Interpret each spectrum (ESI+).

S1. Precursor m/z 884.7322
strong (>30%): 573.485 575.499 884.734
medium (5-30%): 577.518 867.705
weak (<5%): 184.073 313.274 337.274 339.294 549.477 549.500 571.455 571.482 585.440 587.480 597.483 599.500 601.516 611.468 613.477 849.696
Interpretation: Best ion formula, uncertain: C55H98NO7+. RT 580 s.
Assigned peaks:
  573.485 = C37H65O4+
  575.499 = C37H67O4+
  577.518 = C37H69O4+
  599.500 = C39H67O4+
  611.468 = C39H63O5+
  849.696 = C55H93O6+ loss of H2O + NH3
  867.705 = C55H95O7+ loss of NH3
  884.734 = C55H98NO7+ (precursor)

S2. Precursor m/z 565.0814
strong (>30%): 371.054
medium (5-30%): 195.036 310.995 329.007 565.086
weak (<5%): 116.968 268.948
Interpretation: Candidate ion formulas, none certain: C16H27N2O16P2+, score 0.16; C27H22N2O8PS+, score 0.09. RT 581 s.

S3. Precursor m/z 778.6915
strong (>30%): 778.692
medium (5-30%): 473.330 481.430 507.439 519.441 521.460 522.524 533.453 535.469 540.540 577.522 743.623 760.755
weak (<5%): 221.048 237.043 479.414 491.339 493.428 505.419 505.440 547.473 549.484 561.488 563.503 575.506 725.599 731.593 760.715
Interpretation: Composition C48H92NO6+; not identified further. Likely class: Glycerolipids. RT 587 s.
Assigned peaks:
  479.414 = C30H55O4+
  481.430 = C30H57O4+
  493.428 = C31H57O4+
  507.439 = C32H59O4+
  519.441 = C33H59O4+
  521.460 = C33H61O4+
  522.524 = C34H68NO2+
  533.453 = C34H61O4+
  535.469 = C34H63O4+
  540.540 = C34H70NO3+
  547.473 = C35H63O4+
  549.484 = C35H65O4+
  561.488 = C36H65O4+
  563.503 = C36H67O4+
  575.506 = C37H67O4+
  577.522 = C37H69O4+
  778.692 = C48H92NO6+ (precursor)

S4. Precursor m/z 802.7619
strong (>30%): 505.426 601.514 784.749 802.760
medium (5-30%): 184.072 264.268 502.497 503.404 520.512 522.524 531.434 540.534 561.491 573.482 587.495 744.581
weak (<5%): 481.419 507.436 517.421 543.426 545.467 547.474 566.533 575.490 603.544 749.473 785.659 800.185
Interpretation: Likely formula C52H99NO4 ([M+H]+, ion C52H100NO4+). This scan alone may not settle the call. RT 579 s.
Structure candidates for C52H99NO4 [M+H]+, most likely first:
  CCCCCCCCC=CCCCCCCCC(=O)OCC(NC(=O)CCCCCCCCCCCCCCC)C(O)C=CCCCCCCCCCCCCC, p=0.42
  CCCCCCCCC=CCCCCCCCC(=O)NC(COC(=O)CCCCCCCCCCCCCCC)C(O)C=CCCCCCCCCCCCCC, p=0.13
  none of these, p=0.45
Assigned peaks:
  264.268 = C18H34N+
  502.497 = C34H64NO+
  505.426 = C32H57O4+
  520.512 = C34H66NO2+
  522.524 = C34H68NO2+
  540.534 = C34H70NO3+
  547.474 = C35H63O4+
  561.491 = C36H65O4+
  784.749 = C52H98NO3+ loss of H2O
  802.760 = C52H100NO4+ (precursor)

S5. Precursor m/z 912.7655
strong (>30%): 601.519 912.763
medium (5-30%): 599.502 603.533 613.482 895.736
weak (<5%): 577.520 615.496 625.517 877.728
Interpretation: Best ion formula, uncertain: C57H102NO7+. RT 592 s.
Assigned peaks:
  599.502 = C39H67O4+
  601.519 = C39H69O4+
  603.533 = C39H71O4+
  613.482 = C39H65O5+
  895.736 = C57H99O7+ loss of NH3
  912.763 = C57H102NO7+ (precursor)

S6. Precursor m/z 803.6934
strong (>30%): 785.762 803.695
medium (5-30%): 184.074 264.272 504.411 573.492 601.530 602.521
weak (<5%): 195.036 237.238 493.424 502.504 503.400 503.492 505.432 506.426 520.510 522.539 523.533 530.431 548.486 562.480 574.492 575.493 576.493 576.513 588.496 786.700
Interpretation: Best ion formula, uncertain: C50H92NO6+. The selected precursor is its M+1 isotope peak. RT 582 s.

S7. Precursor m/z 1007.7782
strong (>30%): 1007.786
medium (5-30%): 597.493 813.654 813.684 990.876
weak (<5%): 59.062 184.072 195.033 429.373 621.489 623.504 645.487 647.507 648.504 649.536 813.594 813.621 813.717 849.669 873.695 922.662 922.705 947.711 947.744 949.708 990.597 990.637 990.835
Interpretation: Best ion formula, uncertain: C65H103N2O6+. Another ion of the same compound would help confirm this. RT 588 s.
Assigned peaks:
  597.493 = C39H65O4+
  648.504 = C42H66NO4+
  813.621 = C52H81N2O5+
  849.669 = C53H89N2O6+
  922.705 = C64H92NO3+ loss of CH11NO3
  947.711 = C63H95O6+ loss of C2H8N2
  949.708 = C61H93N2O6+ loss of C4H10
  1007.786 = C65H103N2O6+ (precursor)

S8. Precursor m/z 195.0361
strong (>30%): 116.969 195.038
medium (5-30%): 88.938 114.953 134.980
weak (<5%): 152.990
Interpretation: Reads as inorganic or metal-containing ion. RT 581 s.

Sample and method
Sample origin: Homo sapiens
Sample metadata: method: positive mode; material: serum; time: 3 months; treatment: aromatase inhibitor therapy; clinical group: no significant arthralgia, stayed on therapy
Project: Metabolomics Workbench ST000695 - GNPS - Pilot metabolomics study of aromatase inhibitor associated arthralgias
